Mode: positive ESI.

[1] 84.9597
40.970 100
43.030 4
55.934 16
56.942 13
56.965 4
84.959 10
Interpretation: Likely inorganic or metal-containing ion.

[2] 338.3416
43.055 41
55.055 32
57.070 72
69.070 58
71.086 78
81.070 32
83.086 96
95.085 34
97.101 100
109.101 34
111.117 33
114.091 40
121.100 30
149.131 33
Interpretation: Tentatively the lipid FA 22:1 amide (C22H43NO, [M+H]+).
Fragment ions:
  114.091 C6H12NO+
  111.117 C8H15+
  109.101 C8H13+
  97.101 C7H13+
  95.085 C7H11+
  83.086 C6H11+
  81.070 C6H9+
  71.086 C5H11+
  69.070 C5H9+
  57.070 C4H9+
  55.055 C4H7+
  43.055 C3H7+

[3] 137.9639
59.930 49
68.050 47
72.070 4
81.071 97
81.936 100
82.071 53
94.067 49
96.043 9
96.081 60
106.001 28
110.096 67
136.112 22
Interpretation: No confident formula. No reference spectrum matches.

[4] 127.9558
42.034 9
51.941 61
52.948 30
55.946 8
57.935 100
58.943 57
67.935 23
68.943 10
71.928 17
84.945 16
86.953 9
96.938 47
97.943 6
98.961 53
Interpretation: Likely inorganic or metal-containing ion.

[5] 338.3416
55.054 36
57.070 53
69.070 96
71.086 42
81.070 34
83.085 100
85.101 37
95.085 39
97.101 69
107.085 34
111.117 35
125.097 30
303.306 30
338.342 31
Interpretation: Likely formula C22H43NO ([M+H]+, ion C22H44NO+).
Fragment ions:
  338.342 C22H44NO+ (precursor)
  125.097 C8H13O+
  111.117 C8H15+
  107.085 C8H11+
  97.101 C7H13+
  95.085 C7H11+
  85.101 C6H13+
  83.085 C6H11+
  81.070 C6H9+
  71.086 C5H11+
  69.070 C5H9+
  57.070 C4H9+
  55.054 C4H7+

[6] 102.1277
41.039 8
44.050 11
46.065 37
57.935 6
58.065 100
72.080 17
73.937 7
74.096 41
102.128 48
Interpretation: [M+H]+ of C6H15N, probably Triethylamine, CCN(CC)CC.
Chance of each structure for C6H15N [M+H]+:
  Triethylamine, CCN(CC)CC (0.80)
  other (0.20)
Fragment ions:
  102.128 C6H16N+ (precursor)
  74.096 C4H12N+ (C2H4 lost)
  72.080 C4H10N+ (C2H6 lost)
  58.065 C3H8N+ (C3H8 lost)
  46.065 C2H8N+ (C4H8 lost)
  44.050 C2H6N+ (C4H10 lost)
  41.039 C3H5+ (C3H11N lost)

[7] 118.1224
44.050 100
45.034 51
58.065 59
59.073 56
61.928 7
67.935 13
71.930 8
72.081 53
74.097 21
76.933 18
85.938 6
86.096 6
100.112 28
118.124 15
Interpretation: [M+H]+ of C6H15NO, probably N,N-Diethylethanolamine, CCN(CC)CCO. Class: Organonitrogen compounds.
Chance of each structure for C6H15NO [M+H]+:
  N,N-Diethylethanolamine, CCN(CC)CCO (0.78)
  other (0.22)
Fragment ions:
  118.124 C6H16NO+ (precursor)
  100.112 C6H14N+ (H2O lost)
  86.096 C5H12N+ (CH4O lost)
  74.097 C4H12N+ (C2H4O lost)
  72.081 C4H10N+ (C2H6O lost)
  58.065 C3H8N+ (C3H8O lost)
  45.034 C2H5O+ (C4H11N lost)
  44.050 C2H6N+ (C4H10O lost)

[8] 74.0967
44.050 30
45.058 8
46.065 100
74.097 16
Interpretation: Ion formula C4H12N+; adduct and structure open. Possibly formed in the source.
Fragment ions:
  74.097 C4H12N+ (precursor)
  46.065 C2H8N+ (C2H4 lost)
  44.050 C2H6N+ (C2H6 lost)

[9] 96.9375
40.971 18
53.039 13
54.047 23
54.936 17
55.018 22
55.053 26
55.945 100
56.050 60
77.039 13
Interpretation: No confident formula. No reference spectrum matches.

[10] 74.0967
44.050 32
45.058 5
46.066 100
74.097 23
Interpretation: Ion formula C4H12N+; adduct and structure open. Possibly formed in the source.
Fragment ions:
  74.097 C4H12N+ (precursor)
  46.066 C2H8N+ (C2H4 lost)
  44.050 C2H6N+ (C2H6 lost)

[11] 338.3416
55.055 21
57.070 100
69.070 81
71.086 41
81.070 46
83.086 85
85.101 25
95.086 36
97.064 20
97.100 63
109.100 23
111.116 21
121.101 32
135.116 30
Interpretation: Likely formula C22H43NO ([M+H]+, ion C22H44NO+).
Fragment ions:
  135.116 C10H15+
  121.101 C9H13+
  111.116 C8H15+
  97.100 C7H13+
  95.086 C7H11+
  85.101 C6H13+
  83.086 C6H11+
  81.070 C6H9+
  71.086 C5H11+
  69.070 C5H9+
  57.070 C4H9+
  55.055 C4H7+

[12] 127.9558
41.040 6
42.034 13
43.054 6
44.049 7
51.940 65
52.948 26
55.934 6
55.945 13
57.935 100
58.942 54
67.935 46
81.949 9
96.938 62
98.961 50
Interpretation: Likely inorganic or metal-containing ion.

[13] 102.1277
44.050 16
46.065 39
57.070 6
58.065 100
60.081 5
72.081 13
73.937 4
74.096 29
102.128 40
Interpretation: [M+H]+ of C6H15N, probably Triethylamine, CCN(CC)CC.
Chance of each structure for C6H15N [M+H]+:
  Triethylamine, CCN(CC)CC (0.80)
  other (0.20)
Fragment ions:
  102.128 C6H16N+ (precursor)
  74.096 C4H12N+ (C2H4 lost)
  72.081 C4H10N+ (C2H6 lost)
  60.081 C3H10N+ (C3H6 lost)
  58.065 C3H8N+ (C3H8 lost)
  57.070 C4H9+ (C2H7N lost)
  46.065 C2H8N+ (C4H8 lost)
  44.050 C2H6N+ (C4H10 lost)

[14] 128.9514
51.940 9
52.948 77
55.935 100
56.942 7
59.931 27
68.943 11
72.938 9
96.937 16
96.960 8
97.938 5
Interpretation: Likely inorganic or metal-containing ion.

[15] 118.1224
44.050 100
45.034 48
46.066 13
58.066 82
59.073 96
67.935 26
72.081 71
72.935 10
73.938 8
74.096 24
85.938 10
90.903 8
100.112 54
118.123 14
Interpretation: [M+H]+ of C6H15NO, probably N,N-Diethylethanolamine, CCN(CC)CCO.
Chance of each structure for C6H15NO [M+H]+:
  N,N-Diethylethanolamine, CCN(CC)CCO (0.79)
  other (0.21)
Fragment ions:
  118.123 C6H16NO+ (precursor)
  100.112 C6H14N+ (H2O lost)
  74.096 C4H12N+ (C2H4O lost)
  72.081 C4H10N+ (C2H6O lost)
  58.066 C3H8N+ (C3H8O lost)
  45.034 C2H5O+ (C4H11N lost)
  44.050 C2H6N+ (C4H10O lost)

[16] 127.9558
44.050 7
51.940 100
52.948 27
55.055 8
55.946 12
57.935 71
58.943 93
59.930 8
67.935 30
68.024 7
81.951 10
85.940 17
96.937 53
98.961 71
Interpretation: Likely inorganic or metal-containing ion.

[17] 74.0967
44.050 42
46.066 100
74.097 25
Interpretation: Ion formula C4H12N+; adduct and structure open. A better scan would help confirm this.
Fragment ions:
  74.097 C4H12N+ (precursor)
  46.066 C2H8N+ (C2H4 lost)
  44.050 C2H6N+ (C2H6 lost)

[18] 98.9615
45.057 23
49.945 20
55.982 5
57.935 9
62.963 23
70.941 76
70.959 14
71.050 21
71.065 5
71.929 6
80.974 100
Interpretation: Likely inorganic or metal-containing ion.

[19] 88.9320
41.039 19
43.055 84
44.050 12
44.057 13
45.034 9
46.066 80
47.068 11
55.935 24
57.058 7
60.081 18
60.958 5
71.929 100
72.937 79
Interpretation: Reads as iron adduct ion (FeHO2+).

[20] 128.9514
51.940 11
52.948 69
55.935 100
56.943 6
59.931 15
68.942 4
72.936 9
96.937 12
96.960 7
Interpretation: Likely inorganic or metal-containing ion.

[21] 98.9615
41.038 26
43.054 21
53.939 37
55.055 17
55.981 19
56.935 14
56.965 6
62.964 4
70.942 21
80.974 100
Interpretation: Likely inorganic or metal-containing ion.

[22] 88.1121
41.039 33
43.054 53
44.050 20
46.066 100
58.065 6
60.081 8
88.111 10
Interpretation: Likely formula C5H13N ([M+H]+, ion C5H14N+). Class: Organonitrogen compounds.
Chance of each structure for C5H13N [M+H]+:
  N-ethylpropan-1-amine, CCCNCC (0.16)
  N,N-dimethylpropan-1-amine, CCCN(C)C (0.08)
  N-ethylpropan-2-amine, CCNC(C)C (0.04)
  methanidyl-methyl-propan-2-ylazanium, [CH2-][NH+](C)C(C)C (0.03)
  other (0.69)
Fragment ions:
  88.111 C5H14N+ (precursor)
  60.081 C3H10N+ (C2H4 lost)
  58.065 C3H8N+ (C2H6 lost)
  46.066 C2H8N+ (C3H6 lost)
  44.050 C2H6N+ (C3H8 lost)
  43.054 C3H7+ (C2H7N lost)
  41.039 C3H5+ (C2H9N lost)

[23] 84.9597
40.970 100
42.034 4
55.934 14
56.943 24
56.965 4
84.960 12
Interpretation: Likely inorganic or metal-containing ion.

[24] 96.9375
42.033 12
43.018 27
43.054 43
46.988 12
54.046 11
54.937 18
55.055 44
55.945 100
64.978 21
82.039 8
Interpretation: No confident formula. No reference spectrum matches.

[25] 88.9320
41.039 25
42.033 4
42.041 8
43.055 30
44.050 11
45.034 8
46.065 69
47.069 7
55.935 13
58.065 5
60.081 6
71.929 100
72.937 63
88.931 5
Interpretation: Reads as iron adduct ion (FeHO2+).

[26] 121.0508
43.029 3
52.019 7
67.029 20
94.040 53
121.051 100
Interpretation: [M+H]+ of C5H4N4, probably Purine, c1ncc2nc[nH]c2n1.
Chance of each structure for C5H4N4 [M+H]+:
  Purine, c1ncc2nc[nH]c2n1 (0.86)
  other (0.14)
Fragment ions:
  121.051 C5H5N4+ (precursor)
  94.040 C4H4N3+ (HCN lost)
  67.029 C3H3N2+ (C2H2N2 lost)
  52.019 C3H2N+ (C2H3N3 lost)

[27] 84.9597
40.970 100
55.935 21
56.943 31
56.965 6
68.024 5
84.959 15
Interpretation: Likely inorganic or metal-containing ion.

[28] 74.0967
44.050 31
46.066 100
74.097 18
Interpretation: Ion formula C4H12N+; adduct and structure open.
Fragment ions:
  74.097 C4H12N+ (precursor)
  46.066 C2H8N+ (C2H4 lost)
  44.050 C2H6N+ (C2H6 lost)

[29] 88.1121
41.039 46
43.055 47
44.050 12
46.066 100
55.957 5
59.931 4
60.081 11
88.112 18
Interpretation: Likely formula C5H13N ([M+H]+, ion C5H14N+).
Chance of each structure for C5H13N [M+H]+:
  N-ethylpropan-1-amine, CCCNCC (0.16)
  N,N-dimethylpropan-1-amine, CCCN(C)C (0.08)
  N-ethylpropan-2-amine, CCNC(C)C (0.04)
  methanidyl-methyl-propan-2-ylazanium, [CH2-][NH+](C)C(C)C (0.03)
  other (0.69)
Fragment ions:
  88.112 C5H14N+ (precursor)
  60.081 C3H10N+ (C2H4 lost)
  46.066 C2H8N+ (C3H6 lost)
  44.050 C2H6N+ (C3H8 lost)
  43.055 C3H7+ (C2H7N lost)
  41.039 C3H5+ (C2H9N lost)

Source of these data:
Organism: Homo sapiens
Acquired on: 6545 Q-TOF LC/MS
Study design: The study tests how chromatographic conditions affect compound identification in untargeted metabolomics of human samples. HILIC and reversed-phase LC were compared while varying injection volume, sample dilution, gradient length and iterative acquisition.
This injection: dose: 05 uL injection
Study: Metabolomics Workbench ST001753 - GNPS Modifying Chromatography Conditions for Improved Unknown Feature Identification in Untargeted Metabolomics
Tags: GNPS
Repository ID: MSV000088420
